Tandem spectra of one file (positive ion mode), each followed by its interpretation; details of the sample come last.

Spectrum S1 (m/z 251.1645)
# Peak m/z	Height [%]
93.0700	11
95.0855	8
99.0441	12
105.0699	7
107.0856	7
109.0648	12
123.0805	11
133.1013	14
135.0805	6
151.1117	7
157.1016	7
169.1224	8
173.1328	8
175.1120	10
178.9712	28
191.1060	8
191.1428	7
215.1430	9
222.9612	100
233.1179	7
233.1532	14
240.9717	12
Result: Ion C15H23O3+, likely [M+H]+ of C15H22O3; structure open. Much of the strong signal is not assigned to this ion. RT = 49 s

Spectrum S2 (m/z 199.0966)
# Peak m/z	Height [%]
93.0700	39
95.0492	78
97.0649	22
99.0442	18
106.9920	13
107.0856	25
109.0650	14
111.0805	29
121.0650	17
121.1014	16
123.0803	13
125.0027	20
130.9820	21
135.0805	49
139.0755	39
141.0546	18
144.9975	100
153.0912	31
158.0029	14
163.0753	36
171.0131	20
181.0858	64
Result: Ion C10H15O4+, likely [M+H]+ of C10H14O4; structure open. Estimated probability 0.82. RT = 50 s.
Annotated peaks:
m/z 93.0700 C7H9+
m/z 95.0492 C6H7O+
m/z 97.0649 C6H9O+
m/z 99.0442 C5H7O2+
m/z 107.0856 C8H11+
m/z 109.0650 C7H9O+
m/z 111.0805 C7H11O+
m/z 121.0650 C8H9O+
m/z 123.0803 C8H11O+
m/z 135.0805 C9H11O+
m/z 139.0755 C8H11O2+
m/z 141.0546 C7H9O3+
m/z 153.0912 C9H13O2+
m/z 163.0753 C10H11O2+
m/z 181.0858 C10H13O3+

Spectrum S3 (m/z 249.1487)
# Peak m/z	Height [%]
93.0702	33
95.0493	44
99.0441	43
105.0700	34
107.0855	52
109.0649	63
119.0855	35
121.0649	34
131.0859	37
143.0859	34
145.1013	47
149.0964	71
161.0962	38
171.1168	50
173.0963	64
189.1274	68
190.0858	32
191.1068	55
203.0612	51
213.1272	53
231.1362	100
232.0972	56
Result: Ion C15H21O3+, likely [M+H]+ of C15H20O3; structure open. Likely class: Prenol lipids. Estimated probability 0.80. RT = 53 s.
Annotated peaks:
m/z 93.0702 C7H9+
m/z 95.0493 C6H7O+
m/z 99.0441 C5H7O2+
m/z 105.0700 C8H9+
m/z 107.0855 C8H11+
m/z 109.0649 C7H9O+
m/z 119.0855 C9H11+
m/z 121.0649 C8H9O+
m/z 131.0859 C10H11+
m/z 143.0859 C11H11+
m/z 145.1013 C11H13+
m/z 149.0964 C10H13O+
m/z 161.0962 C11H13O+
m/z 171.1168 C13H15+
m/z 173.0963 C12H13O+
m/z 189.1274 C13H17O+
m/z 191.1068 C12H15O2+
m/z 213.1272 C15H17O+

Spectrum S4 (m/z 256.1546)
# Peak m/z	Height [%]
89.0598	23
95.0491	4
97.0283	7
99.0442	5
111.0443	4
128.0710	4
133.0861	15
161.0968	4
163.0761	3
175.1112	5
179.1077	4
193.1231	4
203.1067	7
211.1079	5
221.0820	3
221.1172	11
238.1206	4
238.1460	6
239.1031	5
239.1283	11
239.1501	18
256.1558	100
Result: Best ion formula, uncertain: C13H22NO4+. Estimated probability 0.80. RT = 58 s.
Annotated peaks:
m/z 89.0598 C4H9O2+
m/z 95.0491 C6H7O+
m/z 97.0283 C5H5O2+
m/z 99.0442 C5H7O2+
m/z 111.0443 C6H7O2+
m/z 128.0710 C6H10NO2+
m/z 133.0861 C6H13O3+
m/z 161.0968 C11H13O+
m/z 163.0761 C10H11O2+
m/z 175.1112 C12H15O+
m/z 179.1077 C11H15O2+
m/z 193.1231 C12H17O2+
m/z 203.1067 C13H15O2+
m/z 221.1172 C13H17O3+
m/z 238.1206 C13H18O4+•
m/z 239.1283 C13H19O4+
m/z 256.1558 C13H22NO4+ (precursor)

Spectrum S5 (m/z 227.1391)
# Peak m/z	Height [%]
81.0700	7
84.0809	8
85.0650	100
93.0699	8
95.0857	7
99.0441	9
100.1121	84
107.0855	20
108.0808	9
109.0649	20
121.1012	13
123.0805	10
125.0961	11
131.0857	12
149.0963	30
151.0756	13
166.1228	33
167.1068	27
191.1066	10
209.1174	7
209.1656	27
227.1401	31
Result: Ion C11H19N2O3+, likely [M+H]+ of C11H18N2O3; structure open. Estimated probability 0.82. RT = 76 s.
Annotated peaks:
m/z 81.0700 C6H9+
m/z 84.0809 C5H10N+
m/z 85.0650 C5H9O+
m/z 93.0699 C7H9+
m/z 95.0857 C7H11+
m/z 99.0441 C5H7O2+
m/z 100.1121 C6H14N+
m/z 107.0855 C8H11+
m/z 108.0808 C7H10N+
m/z 109.0649 C7H9O+
m/z 123.0805 C8H11O+
m/z 125.0961 C8H13O+
m/z 131.0857 C10H11+
m/z 149.0963 C10H13O+
m/z 151.0756 C9H11O2+
m/z 166.1228 C10H16NO+
m/z 167.1068 C10H15O2+
m/z 227.1401 C11H19N2O3+ (precursor)

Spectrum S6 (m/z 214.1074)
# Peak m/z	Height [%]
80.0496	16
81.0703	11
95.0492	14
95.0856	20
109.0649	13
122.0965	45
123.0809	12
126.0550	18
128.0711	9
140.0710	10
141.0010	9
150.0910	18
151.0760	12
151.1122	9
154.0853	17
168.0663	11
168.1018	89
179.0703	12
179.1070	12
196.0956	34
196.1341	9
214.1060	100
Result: Neutral losses: H2O + NH3 to 179.0703, CH2O2 to 168.1018, C2H4O2 to 154.0853, CH2O2 + H2O to 150.0910. By mass alone: 151.1122 C10H15O+, 150.0910 C9H12NO+, 140.0710 C7H10NO2+, 128.0711 C6H10NO2+, 126.0550 C6H8NO2+, 123.0809 C8H11O+, 122.0965 C8H12N+, 109.0649 C7H9O+, 95.0856 C7H11+, 95.0492 C6H7O+, 81.0703 C6H9+, 80.0496 C5H6N+. Formula: undetermined. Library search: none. RT = 106 s

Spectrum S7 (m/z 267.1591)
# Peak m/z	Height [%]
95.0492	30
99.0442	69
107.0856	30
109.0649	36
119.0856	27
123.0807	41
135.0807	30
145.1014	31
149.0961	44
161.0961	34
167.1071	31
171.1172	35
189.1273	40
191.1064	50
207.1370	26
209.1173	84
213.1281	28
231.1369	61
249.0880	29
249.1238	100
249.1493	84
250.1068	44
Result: The ion is C15H23O4+. Estimated probability 1.00. RT = 141 s.
Ranked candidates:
0.18 CC1=COC2OC3(C)CCC4C(C)CCC1C24OO3 as [M+H]+
0.09 Dihydroartemisinin, CC1CCC2C(C)C(O)OC3OC4(C)CCC1C32OO4 as [M+H-H2O]+
0.73 not listed
Annotated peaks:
m/z 95.0492 C6H7O+
m/z 99.0442 C5H7O2+
m/z 107.0856 C8H11+
m/z 109.0649 C7H9O+
m/z 119.0856 C9H11+
m/z 123.0807 C8H11O+
m/z 135.0807 C9H11O+
m/z 145.1014 C11H13+
m/z 149.0961 C10H13O+
m/z 161.0961 C11H13O+
m/z 167.1071 C10H15O2+
m/z 171.1172 C13H15+
m/z 189.1273 C13H17O+
m/z 191.1064 C12H15O2+
m/z 209.1173 C12H17O3+
m/z 213.1281 C15H17O+
m/z 249.1493 C15H21O3+

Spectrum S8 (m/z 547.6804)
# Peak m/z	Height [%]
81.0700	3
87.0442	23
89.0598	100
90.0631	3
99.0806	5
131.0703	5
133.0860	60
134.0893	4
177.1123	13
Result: By mass alone: 133.0860 C6H13O3+, 131.0703 C6H11O3+, 99.0806 C6H11O+, 89.0598 C4H9O2+, 87.0442 C4H7O2+. Formula: undetermined. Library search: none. RT = 387 s

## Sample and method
Source given for the study: environmental samples
Instrument: Q Exactive
Preparation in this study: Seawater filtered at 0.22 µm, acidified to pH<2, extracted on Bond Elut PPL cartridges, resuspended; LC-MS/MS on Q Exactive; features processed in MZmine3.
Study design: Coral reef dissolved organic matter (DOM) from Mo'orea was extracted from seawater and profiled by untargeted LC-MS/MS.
Method: Q Exactive LC-MS/MS, PPL extract
Setting: coral reef, Mo'orea
Material: seawater DOM (PPL extract)
Dataset: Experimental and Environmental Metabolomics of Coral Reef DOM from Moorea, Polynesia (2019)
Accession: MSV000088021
